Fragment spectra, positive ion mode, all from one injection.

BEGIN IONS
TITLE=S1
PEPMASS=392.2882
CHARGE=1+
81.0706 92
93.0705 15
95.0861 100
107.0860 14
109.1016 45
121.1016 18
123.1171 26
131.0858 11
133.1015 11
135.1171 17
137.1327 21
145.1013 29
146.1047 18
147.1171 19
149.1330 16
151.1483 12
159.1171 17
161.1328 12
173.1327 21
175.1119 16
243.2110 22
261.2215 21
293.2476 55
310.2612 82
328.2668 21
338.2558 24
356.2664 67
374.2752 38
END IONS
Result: Likely 12-Ketolithocholic acid, CC(CCC(=O)O)C1CCC2C3CCC4CC(O)CCC4(C)C3CC(=O)C12C or a close isomer (C24H38O4, [M+H]+). Class: Steroids and steroid derivatives. What was isolated is the M+1 isotope of that ion. It comes off at 493 s.

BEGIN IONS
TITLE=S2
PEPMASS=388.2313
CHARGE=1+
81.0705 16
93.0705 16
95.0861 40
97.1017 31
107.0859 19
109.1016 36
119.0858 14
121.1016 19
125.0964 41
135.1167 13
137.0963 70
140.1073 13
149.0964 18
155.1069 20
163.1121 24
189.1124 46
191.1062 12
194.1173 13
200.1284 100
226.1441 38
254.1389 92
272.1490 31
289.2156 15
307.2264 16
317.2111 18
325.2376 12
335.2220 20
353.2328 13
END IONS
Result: Small ions: 163.1121 C11H15O+, 155.1069 C9H15O2+, 149.0964 C10H13O+, 140.1073 C8H14NO+, 137.0963 C9H13O+, 135.1167 C10H15+, 125.0964 C8H13O+, 121.1016 C9H13+, 119.0858 C9H11+, 109.1016 C8H13+, 107.0859 C8H11+, 97.1017 C7H13+, 95.0861 C7H11+, 93.0705 C7H9+, 81.0705 C6H9+. Formula: undetermined. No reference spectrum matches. It comes off at 418 s.

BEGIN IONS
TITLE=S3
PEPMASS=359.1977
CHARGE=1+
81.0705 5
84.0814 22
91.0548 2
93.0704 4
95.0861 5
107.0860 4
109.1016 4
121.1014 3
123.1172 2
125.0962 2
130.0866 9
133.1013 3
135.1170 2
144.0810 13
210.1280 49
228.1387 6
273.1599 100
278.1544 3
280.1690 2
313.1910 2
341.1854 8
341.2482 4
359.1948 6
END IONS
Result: Ion formula probably C20H27N2O4+. This scan alone may not settle the call. It comes off at 333 s.
Assigned peaks: 81.0705 C6H9+; 84.0814 C5H10N+; 95.0861 C7H11+; 130.0866 C6H12NO2+; 144.0810 C10H10N+; 210.1280 C15H16N+; 228.1387 C15H18NO+; 273.1599 C16H21N2O2+; 341.1854 C20H25N2O3+; 359.1948 C20H27N2O4+ (precursor)

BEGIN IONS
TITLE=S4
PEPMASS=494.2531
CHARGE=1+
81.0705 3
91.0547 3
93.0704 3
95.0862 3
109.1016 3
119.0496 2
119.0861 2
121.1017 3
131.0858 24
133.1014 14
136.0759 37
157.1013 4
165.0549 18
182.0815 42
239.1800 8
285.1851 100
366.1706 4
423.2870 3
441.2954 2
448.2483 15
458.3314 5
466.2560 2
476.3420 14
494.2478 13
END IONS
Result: Likely formula C29H35NO6 ([M+H]+, ion C29H36NO6+). It comes off at 442 s.
Assigned peaks: 131.0858 C10H11+; 133.1014 C10H13+; 136.0759 C8H10NO+; 157.1013 C12H13+; 165.0549 C9H9O3+; 182.0815 C9H12NO3+; 239.1800 C18H23+; 285.1851 C19H25O2+; 366.1706 C22H24NO4+; 448.2483 C28H34NO4+

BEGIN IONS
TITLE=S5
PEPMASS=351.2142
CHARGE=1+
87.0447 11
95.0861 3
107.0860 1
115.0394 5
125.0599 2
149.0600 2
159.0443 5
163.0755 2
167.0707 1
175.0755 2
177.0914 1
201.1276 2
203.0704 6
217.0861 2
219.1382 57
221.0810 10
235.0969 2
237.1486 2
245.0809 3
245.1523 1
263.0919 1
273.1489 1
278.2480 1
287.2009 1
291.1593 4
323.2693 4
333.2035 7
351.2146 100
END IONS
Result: Ion formula probably C18H32NaO5+. Another ion of the same compound would help confirm this. It comes off at 393 s.

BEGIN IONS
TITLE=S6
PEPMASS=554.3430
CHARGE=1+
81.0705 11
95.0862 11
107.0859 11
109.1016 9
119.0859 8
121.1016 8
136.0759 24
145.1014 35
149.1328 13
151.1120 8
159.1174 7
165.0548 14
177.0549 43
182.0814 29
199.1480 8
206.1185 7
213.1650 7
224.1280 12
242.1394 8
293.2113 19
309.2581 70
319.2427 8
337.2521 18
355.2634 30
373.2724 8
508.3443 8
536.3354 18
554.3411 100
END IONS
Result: Small ions: 159.1174 C12H15+, 151.1120 C10H15O+, 149.1328 C11H17+, 145.1014 C11H13+, 136.0759 C8H10NO+, 121.1016 C9H13+, 119.0859 C9H11+, 109.1016 C8H13+, 107.0859 C8H11+, 95.0862 C7H11+, 81.0705 C6H9+. Ranked ion formulas (unconfirmed): C30H53NO4PS+ 0.11. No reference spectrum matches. It comes off at 455 s.

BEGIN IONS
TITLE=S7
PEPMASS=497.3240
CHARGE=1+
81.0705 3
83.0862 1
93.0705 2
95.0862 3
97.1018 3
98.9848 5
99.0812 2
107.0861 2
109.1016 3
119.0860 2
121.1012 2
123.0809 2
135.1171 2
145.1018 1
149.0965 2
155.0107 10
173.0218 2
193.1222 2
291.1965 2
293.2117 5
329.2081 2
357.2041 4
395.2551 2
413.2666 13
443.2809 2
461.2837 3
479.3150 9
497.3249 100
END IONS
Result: Ion formula probably C29H46NaO5+. It comes off at 496 s.
Assigned peaks: 81.0705 C6H9+; 83.0862 C6H11+; 93.0705 C7H9+; 95.0862 C7H11+; 97.1018 C7H13+; 99.0812 C6H11O+; 107.0861 C8H11+; 109.1016 C8H13+; 119.0860 C9H11+; 121.1012 C9H13+; 123.0809 C8H11O+; 135.1171 C10H15+; 145.1018 C11H13+; 149.0965 C10H13O+; 173.0218 C8H6NaO3+; 193.1222 C12H17O2+; 291.1965 C18H27O3+; 293.2117 C18H29O3+; 329.2081 C19H30NaO3+; 357.2041 C20H30NaO4+; 395.2551 C24H36NaO3+; 413.2666 C24H38NaO4+; 479.3150 C29H44NaO4+; 497.3249 C29H46NaO5+ (precursor)

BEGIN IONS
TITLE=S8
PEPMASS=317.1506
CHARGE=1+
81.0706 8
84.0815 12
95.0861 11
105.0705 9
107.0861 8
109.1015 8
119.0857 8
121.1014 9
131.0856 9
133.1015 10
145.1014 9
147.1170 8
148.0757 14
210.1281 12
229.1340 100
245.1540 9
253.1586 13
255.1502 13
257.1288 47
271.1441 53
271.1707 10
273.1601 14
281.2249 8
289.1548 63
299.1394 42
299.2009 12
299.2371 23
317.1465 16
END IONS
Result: Likely formula C17H20N2O4 ([M+H]+, ion C17H21N2O4+). It comes off at 313 s.
Assigned peaks: 81.0706 C6H9+; 84.0815 C5H10N+; 95.0861 C7H11+; 105.0705 C8H9+; 107.0861 C8H11+; 109.1015 C8H13+; 119.0857 C9H11+; 121.1014 C9H13+; 131.0856 C10H11+; 133.1015 C10H13+; 145.1014 C11H13+; 147.1170 C11H15+; 148.0757 C9H10NO+; 210.1281 C15H16N+; 229.1340 C14H17N2O+; 245.1540 C16H21O2+; 255.1502 C16H19N2O+; 257.1288 C15H17N2O2+; 271.1441 C16H19N2O2+; 273.1601 C16H21N2O2+; 289.1548 C16H21N2O3+; 299.1394 C17H19N2O3+; 317.1465 C17H21N2O4+ (precursor)

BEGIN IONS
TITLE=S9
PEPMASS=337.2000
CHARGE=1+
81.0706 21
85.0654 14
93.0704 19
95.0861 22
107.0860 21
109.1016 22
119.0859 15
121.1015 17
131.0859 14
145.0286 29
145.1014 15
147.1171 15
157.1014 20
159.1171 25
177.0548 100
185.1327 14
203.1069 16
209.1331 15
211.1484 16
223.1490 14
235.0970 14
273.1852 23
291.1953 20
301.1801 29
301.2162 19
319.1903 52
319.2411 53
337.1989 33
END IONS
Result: Ion formula probably C19H29O5+. This scan alone may not settle the call. It comes off at 390 s.
Assigned peaks: 81.0706 C6H9+; 85.0654 C5H9O+; 93.0704 C7H9+; 95.0861 C7H11+; 107.0860 C8H11+; 109.1016 C8H13+; 119.0859 C9H11+; 121.1015 C9H13+; 131.0859 C10H11+; 145.0286 C9H5O2+; 145.1014 C11H13+; 147.1171 C11H15+; 157.1014 C12H13+; 159.1171 C12H15+; 177.0548 C10H9O3+; 185.1327 C14H17+; 203.1069 C13H15O2+; 209.1331 C16H17+; 211.1484 C16H19+; 223.1490 C17H19+; 235.0970 C13H15O4+; 273.1852 C18H25O2+; 291.1953 C18H27O3+; 301.1801 C19H25O3+; 319.1903 C19H27O4+; 337.1989 C19H29O5+ (precursor)

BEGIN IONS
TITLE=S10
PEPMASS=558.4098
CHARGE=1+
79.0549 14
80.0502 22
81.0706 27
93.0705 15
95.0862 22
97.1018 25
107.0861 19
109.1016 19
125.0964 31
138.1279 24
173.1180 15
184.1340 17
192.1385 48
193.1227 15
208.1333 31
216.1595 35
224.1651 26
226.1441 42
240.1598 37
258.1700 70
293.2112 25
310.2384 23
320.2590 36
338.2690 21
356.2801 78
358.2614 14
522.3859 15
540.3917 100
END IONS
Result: Small ions: 173.1180 C9H17O3+, 138.1279 C9H16N+, 125.0964 C8H13O+, 109.1016 C8H13+, 107.0861 C8H11+, 97.1018 C7H13+, 95.0862 C7H11+, 93.0705 C7H9+, 81.0706 C6H9+, 80.0502 C5H6N+, 79.0549 C6H7+. Formula: undetermined. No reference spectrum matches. It comes off at 476 s.

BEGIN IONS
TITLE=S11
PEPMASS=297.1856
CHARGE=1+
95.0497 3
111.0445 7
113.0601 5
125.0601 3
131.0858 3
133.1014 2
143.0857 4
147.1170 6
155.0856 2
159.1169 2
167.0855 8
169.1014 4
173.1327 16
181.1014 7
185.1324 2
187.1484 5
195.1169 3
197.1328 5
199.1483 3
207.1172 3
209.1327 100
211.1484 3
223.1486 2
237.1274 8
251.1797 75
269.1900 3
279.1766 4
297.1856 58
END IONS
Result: [M+H]+ of C20H24O2; a weak lead is CC(C)c1ccc2c(c1)CCC1C3=C(CCC21C)C(=O)OC3 or something close to it. It comes off at 356 s.
Structure candidates for C20H24O2 [M+H]+, most likely first: 0.26 CC(C)c1ccc2c(c1)CCC1C3=C(CCC21C)C(=O)OC3; 0.74 something else
Assigned peaks: 111.0445 C6H7O2+; 113.0601 C6H9O2+; 143.0857 C11H11+; 147.1170 C11H15+; 167.0855 C13H11+; 173.1327 C13H17+; 181.1014 C14H13+; 187.1484 C14H19+; 197.1328 C15H17+; 209.1327 C16H17+; 237.1274 C17H17O+; 251.1797 C19H23+; 297.1856 C20H25O2+ (precursor)

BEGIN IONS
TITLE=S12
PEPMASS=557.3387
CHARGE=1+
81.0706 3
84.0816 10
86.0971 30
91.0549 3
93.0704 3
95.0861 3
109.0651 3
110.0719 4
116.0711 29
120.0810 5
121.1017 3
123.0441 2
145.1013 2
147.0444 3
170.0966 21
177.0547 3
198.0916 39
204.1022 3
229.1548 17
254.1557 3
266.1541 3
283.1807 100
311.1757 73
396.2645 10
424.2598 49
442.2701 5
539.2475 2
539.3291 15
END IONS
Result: Neutral losses: H2O to 539.3291. Ranked ion formulas (unconfirmed): C35H45N2O4+ 0.65. The first would be C35H44N2O4 as [M+H]+. Assuming C35H45N2O4+: fragments: 539.3291 C35H43N2O3+, 311.1757 C19H23N2O2+, 283.1807 C18H23N2O+, 229.1548 C11H21N2O3+, 198.0916 C13H12NO+, 170.0966 C12H12N+, 120.0810 C8H10N+, 116.0711 C5H10NO2+, 86.0971 C5H12N+, 84.0816 C5H10N+. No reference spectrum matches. It comes off at 311 s.

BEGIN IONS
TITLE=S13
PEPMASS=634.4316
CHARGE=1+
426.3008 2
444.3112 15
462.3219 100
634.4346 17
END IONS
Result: Ranked ion formulas (unconfirmed): C36H60NO8+ 0.77. Assuming C36H60NO8+: assigned ions: 462.3219 C27H44NO5+, 444.3112 C27H42NO4+. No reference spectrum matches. It comes off at 477 s.

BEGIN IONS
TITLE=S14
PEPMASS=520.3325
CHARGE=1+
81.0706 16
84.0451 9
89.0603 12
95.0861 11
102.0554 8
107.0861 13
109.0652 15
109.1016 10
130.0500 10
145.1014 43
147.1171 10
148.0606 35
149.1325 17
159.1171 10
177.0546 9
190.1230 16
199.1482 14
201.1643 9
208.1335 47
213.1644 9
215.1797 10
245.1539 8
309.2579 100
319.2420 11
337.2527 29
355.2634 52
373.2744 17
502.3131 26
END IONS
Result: Small ions: 159.1171 C12H15+, 149.1325 C11H17+, 147.1171 C11H15+, 145.1014 C11H13+, 130.0500 C5H8NO3+, 109.1016 C8H13+, 109.0652 C7H9O+, 107.0861 C8H11+, 102.0554 C4H8NO2+, 95.0861 C7H11+, 89.0603 C4H9O2+, 84.0451 C4H6NO+, 81.0706 C6H9+. Ranked ion formulas (unconfirmed): C26H52NO5P2+ 0.09. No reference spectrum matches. It comes off at 418 s.

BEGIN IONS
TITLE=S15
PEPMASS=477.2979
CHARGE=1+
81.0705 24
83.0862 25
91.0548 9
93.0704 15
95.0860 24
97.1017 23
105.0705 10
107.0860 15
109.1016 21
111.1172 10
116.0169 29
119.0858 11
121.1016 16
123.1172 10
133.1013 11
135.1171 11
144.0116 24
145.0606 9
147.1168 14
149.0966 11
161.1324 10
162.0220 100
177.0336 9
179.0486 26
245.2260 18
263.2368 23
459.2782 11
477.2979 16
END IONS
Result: Likely formula C23H44N2O6S ([M+H]+, ion C23H45N2O6S+). Class: Carboxylic acids and derivatives. It comes off at 433 s.
Structure candidates for C23H44N2O6S [M+H]+, most likely first: 0.14 CCCCCCCCC(O)C(CCCCCCCC(=O)O)SCC(N)C(=O)NCC(=O)O (in silico); 0.86 something else
Assigned peaks: 81.0705 C6H9+; 83.0862 C6H11+; 91.0548 C7H7+; 93.0704 C7H9+; 95.0860 C7H11+; 97.1017 C7H13+; 105.0705 C8H9+; 107.0860 C8H11+; 109.1016 C8H13+; 111.1172 C8H15+; 116.0169 C4H6NOS+; 119.0858 C9H11+; 121.1016 C9H13+; 123.1172 C9H15+; 133.1013 C10H13+; 135.1171 C10H15+; 144.0116 C5H6NO2S+; 145.0606 C5H9N2O3+; 147.1168 C11H15+; 149.0966 C10H13O+; 161.1324 C12H17+; 162.0220 C5H8NO3S+; 245.2260 C18H29+; 263.2368 C18H31O+; 477.2979 C23H45N2O6S+ (precursor)

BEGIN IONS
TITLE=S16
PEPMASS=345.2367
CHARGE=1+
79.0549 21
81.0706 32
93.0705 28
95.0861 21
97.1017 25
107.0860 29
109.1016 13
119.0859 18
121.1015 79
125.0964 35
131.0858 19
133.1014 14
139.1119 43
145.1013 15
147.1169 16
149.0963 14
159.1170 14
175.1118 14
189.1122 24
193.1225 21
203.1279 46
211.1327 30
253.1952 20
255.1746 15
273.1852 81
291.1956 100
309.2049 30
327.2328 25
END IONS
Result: Small ions: 159.1170 C12H15+, 147.1169 C11H15+, 145.1013 C11H13+, 139.1119 C9H15O+, 133.1014 C10H13+, 131.0858 C10H11+, 125.0964 C8H13O+, 121.1015 C9H13+, 119.0859 C9H11+, 109.1016 C8H13+, 107.0860 C8H11+, 97.1017 C7H13+, 95.0861 C7H11+, 93.0705 C7H9+, 81.0706 C6H9+, 79.0549 C6H7+. Formula: undetermined. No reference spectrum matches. It comes off at 359 s.

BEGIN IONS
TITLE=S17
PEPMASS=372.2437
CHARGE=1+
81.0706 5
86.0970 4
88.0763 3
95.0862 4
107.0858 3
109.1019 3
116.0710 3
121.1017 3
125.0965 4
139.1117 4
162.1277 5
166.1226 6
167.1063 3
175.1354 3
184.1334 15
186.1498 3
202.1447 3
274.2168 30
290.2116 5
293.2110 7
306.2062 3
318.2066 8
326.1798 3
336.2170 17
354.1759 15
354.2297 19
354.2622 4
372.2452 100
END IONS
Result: Small ions: 162.1277 C11H16N+, 125.0965 C8H13O+, 121.1017 C9H13+, 116.0710 C5H10NO2+, 109.1019 C8H13+, 107.0858 C8H11+, 95.0862 C7H11+, 88.0763 C4H10NO+, 86.0970 C5H12N+, 81.0706 C6H9+. Formula: undetermined. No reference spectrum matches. It comes off at 317 s.

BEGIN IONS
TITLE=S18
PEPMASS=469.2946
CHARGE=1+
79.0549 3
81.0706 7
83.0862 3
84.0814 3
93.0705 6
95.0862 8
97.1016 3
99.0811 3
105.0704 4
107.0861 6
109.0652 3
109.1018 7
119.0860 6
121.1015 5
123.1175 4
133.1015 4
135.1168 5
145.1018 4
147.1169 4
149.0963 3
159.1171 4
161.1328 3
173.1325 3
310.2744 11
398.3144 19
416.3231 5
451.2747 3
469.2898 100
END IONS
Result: Small ions: 173.1325 C13H17+, 161.1328 C12H17+, 159.1171 C12H15+, 149.0963 C10H13O+, 147.1169 C11H15+, 145.1018 C11H13+, 135.1168 C10H15+, 133.1015 C10H13+, 123.1175 C9H15+, 121.1015 C9H13+, 119.0860 C9H11+, 109.1018 C8H13+, 109.0652 C7H9O+, 107.0861 C8H11+, 105.0704 C8H9+, 99.0811 C6H11O+, 97.1016 C7H13+, 95.0862 C7H11+, 93.0705 C7H9+, 84.0814 C5H10N+, 83.0862 C6H11+, 81.0706 C6H9+, 79.0549 C6H7+. Formula: undetermined. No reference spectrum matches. It comes off at 452 s.

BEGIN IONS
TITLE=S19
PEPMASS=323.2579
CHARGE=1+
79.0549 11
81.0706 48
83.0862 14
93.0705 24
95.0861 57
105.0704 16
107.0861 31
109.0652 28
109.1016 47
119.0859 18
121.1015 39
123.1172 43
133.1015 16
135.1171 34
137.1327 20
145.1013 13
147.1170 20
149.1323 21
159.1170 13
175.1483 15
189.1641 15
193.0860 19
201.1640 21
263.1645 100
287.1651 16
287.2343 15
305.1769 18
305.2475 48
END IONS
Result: Likely formula C20H34O3 ([M+H]+, ion C20H35O3+). It comes off at 387 s.
Assigned peaks: 79.0549 C6H7+; 81.0706 C6H9+; 83.0862 C6H11+; 93.0705 C7H9+; 95.0861 C7H11+; 105.0704 C8H9+; 107.0861 C8H11+; 109.0652 C7H9O+; 109.1016 C8H13+; 119.0859 C9H11+; 121.1015 C9H13+; 123.1172 C9H15+; 133.1015 C10H13+; 135.1171 C10H15+; 137.1327 C10H17+; 145.1013 C11H13+; 147.1170 C11H15+; 149.1323 C11H17+; 159.1170 C12H15+; 175.1483 C13H19+; 189.1641 C14H21+; 305.2475 C20H33O2+

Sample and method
Organism: Mus musculus
Acquired on: Q Exactive
Preparation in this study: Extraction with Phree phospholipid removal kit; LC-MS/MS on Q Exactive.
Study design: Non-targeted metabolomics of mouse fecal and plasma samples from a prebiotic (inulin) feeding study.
Material: feces
Treatment: inulin prebiotic
Extract: Phree phospholipid removal kit
Dataset: Plasma and Fecal Samples
